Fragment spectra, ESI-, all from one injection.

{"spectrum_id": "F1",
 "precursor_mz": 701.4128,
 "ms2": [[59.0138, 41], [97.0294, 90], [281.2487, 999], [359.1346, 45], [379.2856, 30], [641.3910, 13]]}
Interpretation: Best ion formula, uncertain: C36H61O13-. Collision energy 27.5.
Peak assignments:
- 59.0138 C2H3O2-
- 97.0294 C5H5O2-
- 281.2487 C18H33O2-
- 359.1346 C16H23O9-

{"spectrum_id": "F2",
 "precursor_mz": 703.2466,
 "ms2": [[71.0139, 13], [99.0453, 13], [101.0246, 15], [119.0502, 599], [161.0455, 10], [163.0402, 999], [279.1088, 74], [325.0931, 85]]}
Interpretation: Candidate ion formulas, none certain: C31H43O18- (100% of fragment height); C42H40O8P- (100% of fragment height). The first would be C31H44O18 as [M-H]-. If C31H43O18-: peaks explained: 325.0931 C15H17O8-, 279.1088 C11H19O8-, 163.0402 C9H7O3-, 119.0502 C8H7O-. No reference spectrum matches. Collision energy 27.5.

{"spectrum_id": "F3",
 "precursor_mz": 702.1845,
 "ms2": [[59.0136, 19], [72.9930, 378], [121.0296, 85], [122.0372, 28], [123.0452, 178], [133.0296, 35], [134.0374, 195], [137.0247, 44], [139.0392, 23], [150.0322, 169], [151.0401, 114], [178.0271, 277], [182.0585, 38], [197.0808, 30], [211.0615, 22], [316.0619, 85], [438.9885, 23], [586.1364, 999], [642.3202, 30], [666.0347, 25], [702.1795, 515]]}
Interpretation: Fragments with one fitting formula: 123.0452 C7H7O2-, 72.9930 C2HO3-. No confident formula. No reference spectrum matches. Collision energy 27.5.

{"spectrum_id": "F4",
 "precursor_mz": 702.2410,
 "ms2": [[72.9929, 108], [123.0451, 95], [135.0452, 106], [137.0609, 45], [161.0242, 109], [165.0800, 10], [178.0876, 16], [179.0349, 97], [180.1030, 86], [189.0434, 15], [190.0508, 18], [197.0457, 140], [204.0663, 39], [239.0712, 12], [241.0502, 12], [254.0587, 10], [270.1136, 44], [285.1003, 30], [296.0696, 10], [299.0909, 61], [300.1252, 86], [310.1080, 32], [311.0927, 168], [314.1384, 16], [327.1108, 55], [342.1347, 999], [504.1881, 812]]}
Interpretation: Candidate ion formulas, none certain: C34H40NO15- (96% of fragment height). The first would be C34H41NO15 as [M-H]-. If C34H40NO15-: assigned ions: 504.1881 C25H30NO10-, 342.1347 C19H20NO5-, 311.0927 C18H15O5-, 300.1252 C17H18NO4-, 270.1136 C16H16NO3-, 197.0457 C9H9O5-, 180.1030 C10H14NO2-, 179.0349 C9H7O4-, 161.0242 C9H5O3-, 137.0609 C8H9O2-, 135.0452 C8H7O2-, 123.0451 C7H7O2-, 72.9929 C2HO3-. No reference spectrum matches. Collision energy 27.5.

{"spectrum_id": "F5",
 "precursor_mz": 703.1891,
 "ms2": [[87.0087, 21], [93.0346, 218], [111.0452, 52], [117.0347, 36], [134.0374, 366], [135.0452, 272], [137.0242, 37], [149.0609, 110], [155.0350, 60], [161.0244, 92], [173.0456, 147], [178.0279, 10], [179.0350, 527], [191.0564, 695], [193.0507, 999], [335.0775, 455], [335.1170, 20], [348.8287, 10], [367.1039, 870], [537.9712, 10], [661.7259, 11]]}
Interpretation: Best ion formula, uncertain: C33H35O17-. Collision energy 27.5.
Peak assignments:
- 93.0346 C6H5O-
- 111.0452 C6H7O2-
- 134.0374 C8H6O2-•
- 135.0452 C8H7O2-
- 149.0609 C9H9O2-
- 155.0350 C7H7O4-
- 161.0244 C9H5O3-
- 173.0456 C7H9O5-
- 179.0350 C9H7O4-
- 191.0564 C7H11O6-
- 193.0507 C10H9O4-
- 335.0775 C16H15O8-
- 367.1039 C17H19O9-

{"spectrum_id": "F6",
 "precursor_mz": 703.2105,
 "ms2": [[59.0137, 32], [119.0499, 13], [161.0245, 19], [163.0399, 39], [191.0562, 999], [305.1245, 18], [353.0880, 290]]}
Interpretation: Candidate ion formulas, none certain: C30H39O19- (100% of fragment height); C41H36O9P- (100% of fragment height). The first would be C30H40O19 as [M-H]-. If C30H39O19-: main product ions: 353.0880 C16H17O9-, 191.0562 C7H11O6-. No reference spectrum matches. Collision energy 27.5.

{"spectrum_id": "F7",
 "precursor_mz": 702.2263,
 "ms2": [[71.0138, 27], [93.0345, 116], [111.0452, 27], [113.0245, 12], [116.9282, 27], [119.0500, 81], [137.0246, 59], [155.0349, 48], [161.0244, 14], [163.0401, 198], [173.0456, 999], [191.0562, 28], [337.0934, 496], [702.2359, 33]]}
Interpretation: Candidate ion formulas, none certain: C30H40NO18- (96% of fragment height). If C30H40NO18-: fragments: 337.0934 C16H17O8-, 173.0456 C7H9O5-, 163.0401 C9H7O3-, 155.0349 C7H7O4-, 137.0246 C7H5O3-, 119.0500 C8H7O-, 93.0345 C6H5O-. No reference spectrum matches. Collision energy 27.5.

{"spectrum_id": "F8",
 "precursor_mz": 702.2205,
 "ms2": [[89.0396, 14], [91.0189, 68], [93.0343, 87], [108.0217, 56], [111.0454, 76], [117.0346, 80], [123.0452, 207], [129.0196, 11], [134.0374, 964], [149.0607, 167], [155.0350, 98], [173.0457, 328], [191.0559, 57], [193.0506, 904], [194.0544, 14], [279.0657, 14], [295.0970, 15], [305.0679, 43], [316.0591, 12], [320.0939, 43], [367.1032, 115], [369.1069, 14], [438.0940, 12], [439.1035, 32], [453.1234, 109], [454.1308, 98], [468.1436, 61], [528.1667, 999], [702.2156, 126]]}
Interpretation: Fragments with one fitting formula: 123.0452 C7H7O2-, 111.0454 C6H7O2-. Candidate ion formulas, none certain: C37H36NO13- (100% of fragment height). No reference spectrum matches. Collision energy 27.5.

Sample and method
Organism listed for the study: Coptis chinensis
Mass spectrometer: Q Exactive
Study: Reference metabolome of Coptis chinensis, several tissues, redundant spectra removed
